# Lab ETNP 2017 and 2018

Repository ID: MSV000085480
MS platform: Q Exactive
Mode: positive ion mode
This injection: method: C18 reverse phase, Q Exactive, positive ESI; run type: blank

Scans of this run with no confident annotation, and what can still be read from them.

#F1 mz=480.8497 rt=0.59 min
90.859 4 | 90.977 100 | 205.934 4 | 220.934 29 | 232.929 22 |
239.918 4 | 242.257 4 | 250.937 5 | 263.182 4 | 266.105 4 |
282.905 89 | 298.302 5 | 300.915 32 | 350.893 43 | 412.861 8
Reads as inorganic or metal-containing ion.

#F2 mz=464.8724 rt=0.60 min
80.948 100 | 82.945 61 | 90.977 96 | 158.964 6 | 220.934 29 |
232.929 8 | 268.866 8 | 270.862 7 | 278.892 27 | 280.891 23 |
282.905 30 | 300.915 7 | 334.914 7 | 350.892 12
Reads as inorganic or metal-containing ion.

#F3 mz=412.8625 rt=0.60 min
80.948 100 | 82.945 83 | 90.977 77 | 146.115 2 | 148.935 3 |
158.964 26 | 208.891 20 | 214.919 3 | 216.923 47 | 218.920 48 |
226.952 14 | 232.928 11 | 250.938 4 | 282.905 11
Reads as inorganic or metal-containing ion.

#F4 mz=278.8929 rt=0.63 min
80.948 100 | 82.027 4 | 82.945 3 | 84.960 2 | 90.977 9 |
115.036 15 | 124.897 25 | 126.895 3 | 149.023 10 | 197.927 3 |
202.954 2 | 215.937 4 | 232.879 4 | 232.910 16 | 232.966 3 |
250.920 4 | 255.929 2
Reads as inorganic or metal-containing ion.

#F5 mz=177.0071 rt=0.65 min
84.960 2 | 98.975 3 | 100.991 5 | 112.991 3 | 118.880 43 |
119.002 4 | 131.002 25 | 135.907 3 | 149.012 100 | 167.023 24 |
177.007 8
Reads as metal adduct ion.

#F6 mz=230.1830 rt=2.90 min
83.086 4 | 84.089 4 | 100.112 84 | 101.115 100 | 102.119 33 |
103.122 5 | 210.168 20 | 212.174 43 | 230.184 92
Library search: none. No formula scored well. Neutral losses: H2O to 212.174.

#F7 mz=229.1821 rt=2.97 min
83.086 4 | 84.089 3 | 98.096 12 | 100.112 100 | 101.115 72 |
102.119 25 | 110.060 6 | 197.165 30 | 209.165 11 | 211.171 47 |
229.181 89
Ion formula probably C12H23N2O2+. The selected precursor is its M+2 isotope peak.

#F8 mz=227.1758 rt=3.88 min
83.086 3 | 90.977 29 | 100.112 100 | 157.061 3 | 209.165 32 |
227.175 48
Likely formula C12H22N2O2 ([M+H]+, ion C12H23N2O2+).
Fragment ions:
100.112 = C6H14N+ loss of C6H9NO2
209.165 = C12H21N2O+ loss of H2O
227.175 = C12H23N2O2+ precursor
Structure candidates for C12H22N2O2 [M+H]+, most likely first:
0.52 1,8-diazacyclotetradecane-2,7-dione, O=C1CCCCC(=O)NCCCCCCN1
0.48 none of these

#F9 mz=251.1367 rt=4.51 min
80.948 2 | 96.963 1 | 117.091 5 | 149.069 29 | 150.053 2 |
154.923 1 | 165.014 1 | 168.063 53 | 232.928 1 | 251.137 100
Ion formula probably C11H20N2NaO3+.
Fragment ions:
117.091 = C6H13O2+ loss of C5H7N2NaO
149.069 = C6H10N2NaO+ loss of C5H10O2
168.063 = C6H11NNaO3+ loss of C5H9N
251.137 = C11H20N2NaO3+ precursor

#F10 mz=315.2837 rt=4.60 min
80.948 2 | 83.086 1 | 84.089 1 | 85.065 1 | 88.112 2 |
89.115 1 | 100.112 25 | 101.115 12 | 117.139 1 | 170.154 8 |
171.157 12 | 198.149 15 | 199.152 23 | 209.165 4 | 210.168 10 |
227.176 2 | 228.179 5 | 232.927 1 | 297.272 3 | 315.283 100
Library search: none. No formula scored well. Neutral losses: H2O to 297.272. Small ions: 117.139 C6H17N2+, 100.112 C6H14N+, 88.112 C5H14N+.

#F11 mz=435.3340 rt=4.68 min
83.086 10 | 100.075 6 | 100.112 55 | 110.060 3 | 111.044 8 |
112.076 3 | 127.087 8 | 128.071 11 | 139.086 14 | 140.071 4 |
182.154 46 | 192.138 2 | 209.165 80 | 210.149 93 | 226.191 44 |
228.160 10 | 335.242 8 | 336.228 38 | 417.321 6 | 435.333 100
Likely formula C24H42N4O3 ([M+H]+, ion C24H43N4O3+).
Fragment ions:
83.086 = C6H11+
100.075 = C5H10NO+
100.112 = C6H14N+
111.044 = C6H7O2+
127.087 = C6H11N2O+
128.071 = C6H10NO2+
139.086 = C7H11N2O+
140.071 = C7H10NO2+
182.154 = C11H20NO+
209.165 = C12H21N2O+
210.149 = C12H20NO2+
226.191 = C12H24N3O+
228.160 = C12H22NO3+
336.228 = C18H30N3O3+ loss of C6H13N
417.321 = C24H41N4O2+ loss of H2O
435.333 = C24H43N4O3+ precursor

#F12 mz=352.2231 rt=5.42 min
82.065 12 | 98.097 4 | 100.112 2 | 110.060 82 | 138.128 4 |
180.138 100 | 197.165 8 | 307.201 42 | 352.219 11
Ion formula probably C18H30N3O4+.
Fragment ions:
82.065 = C5H8N+
110.060 = C6H8NO+
138.128 = C9H16N+
180.138 = C11H18NO+ loss of C7H12N2O3
197.165 = C11H21N2O+ loss of C7H9NO3
307.201 = C17H27N2O3+ loss of CH3NO
352.219 = C18H30N3O4+ precursor

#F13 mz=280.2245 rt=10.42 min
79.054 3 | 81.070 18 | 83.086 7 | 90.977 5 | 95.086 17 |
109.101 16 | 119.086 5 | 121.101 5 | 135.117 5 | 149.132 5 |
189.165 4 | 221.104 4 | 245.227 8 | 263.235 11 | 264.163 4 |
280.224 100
Likely formula C15H31NO2 ([M+Na]+, ion C15H31NNaO2+). Another ion of the same compound would help confirm this.
Fragment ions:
79.054 = C6H7+
81.070 = C6H9+ loss of C9H22NNaO2
83.086 = C6H11+ loss of C9H20NNaO2
95.086 = C7H11+ loss of C8H20NNaO2
109.101 = C8H13+ loss of C7H18NNaO2
119.086 = C9H11+ loss of C6H20NNaO2
121.101 = C9H13+ loss of C6H18NNaO2
135.117 = C10H15+ loss of C5H16NNaO2
149.132 = C11H17+ loss of C4H14NNaO2
189.165 = C14H21+ loss of CH10NNaO2
280.224 = C15H31NNaO2+ precursor

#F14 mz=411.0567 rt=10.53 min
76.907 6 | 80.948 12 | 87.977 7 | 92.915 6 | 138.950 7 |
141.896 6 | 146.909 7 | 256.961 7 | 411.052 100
Reads as inorganic or metal-containing ion.

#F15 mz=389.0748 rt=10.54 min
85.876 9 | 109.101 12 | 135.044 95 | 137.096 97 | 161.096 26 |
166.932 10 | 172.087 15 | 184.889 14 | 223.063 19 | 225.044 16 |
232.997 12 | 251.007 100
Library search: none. Candidate ion formulas, none certain: C19H14N2NaO6+ (85% of fragment height). Small ions: 109.101 C8H13+.

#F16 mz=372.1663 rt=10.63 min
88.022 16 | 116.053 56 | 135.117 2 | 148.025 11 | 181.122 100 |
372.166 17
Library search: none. Candidate ion formulas, none certain: C18H30NO3S2+ (96% of fragment height).

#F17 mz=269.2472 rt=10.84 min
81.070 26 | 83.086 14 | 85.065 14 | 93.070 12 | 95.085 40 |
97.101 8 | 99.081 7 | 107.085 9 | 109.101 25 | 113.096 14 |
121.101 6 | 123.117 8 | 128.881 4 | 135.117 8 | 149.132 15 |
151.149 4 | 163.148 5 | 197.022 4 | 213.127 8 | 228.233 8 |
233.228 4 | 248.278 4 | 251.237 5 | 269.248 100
Likely formula C17H32O2 ([M+H]+, ion C17H33O2+).
Fragment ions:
81.070 = C6H9+ loss of C11H24O2
83.086 = C6H11+ loss of C11H22O2
85.065 = C5H9O+ loss of C12H24O
93.070 = C7H9+ loss of C10H24O2
95.085 = C7H11+ loss of C10H22O2
97.101 = C7H13+ loss of C10H20O2
99.081 = C6H11O+ loss of C11H22O
107.085 = C8H11+ loss of C9H22O2
109.101 = C8H13+ loss of C9H20O2
113.096 = C7H13O+ loss of C10H20O
121.101 = C9H13+ loss of C8H20O2
123.117 = C9H15+ loss of C8H18O2
135.117 = C10H15+ loss of C7H18O2
151.149 = C11H19+ loss of C6H14O2
251.237 = C17H31O+ loss of H2O
269.248 = C17H33O2+ precursor

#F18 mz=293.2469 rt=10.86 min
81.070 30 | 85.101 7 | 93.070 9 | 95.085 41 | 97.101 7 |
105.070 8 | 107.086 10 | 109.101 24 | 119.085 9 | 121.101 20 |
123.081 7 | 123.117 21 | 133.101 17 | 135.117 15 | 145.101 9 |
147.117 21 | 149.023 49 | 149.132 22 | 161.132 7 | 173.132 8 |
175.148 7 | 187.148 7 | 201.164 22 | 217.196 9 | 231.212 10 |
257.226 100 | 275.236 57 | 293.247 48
Likely formula C19H32O2 ([M+H]+, ion C19H33O2+).
Fragment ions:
81.070 = C6H9+
85.101 = C6H13+
93.070 = C7H9+
95.085 = C7H11+ loss of C12H22O2
97.101 = C7H13+ loss of C12H20O2
105.070 = C8H9+ loss of C11H24O2
107.086 = C8H11+ loss of C11H22O2
109.101 = C8H13+ loss of C11H20O2
119.085 = C9H11+ loss of C10H22O2
121.101 = C9H13+ loss of C10H20O2
123.081 = C8H11O+ loss of C11H22O
123.117 = C9H15+ loss of C10H18O2
133.101 = C10H13+ loss of C9H20O2
135.117 = C10H15+ loss of C9H18O2
145.101 = C11H13+ loss of C8H20O2
147.117 = C11H15+ loss of C8H18O2
149.132 = C11H17+ loss of C8H16O2
161.132 = C12H17+ loss of C7H16O2
175.148 = C13H19+ loss of C6H14O2
217.196 = C16H25+ loss of C3H8O2
231.212 = C17H27+ loss of C2H6O2
257.226 = C19H29+ loss of 2 H2O
275.236 = C19H31O+ loss of H2O
293.247 = C19H33O2+ precursor

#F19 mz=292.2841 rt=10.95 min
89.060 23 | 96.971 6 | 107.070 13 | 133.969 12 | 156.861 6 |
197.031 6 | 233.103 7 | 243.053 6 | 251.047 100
Ion formula probably C16H38NO3+. Another ion of the same compound would help confirm this. Some main peaks are unassigned, so the spectrum may be mixed.
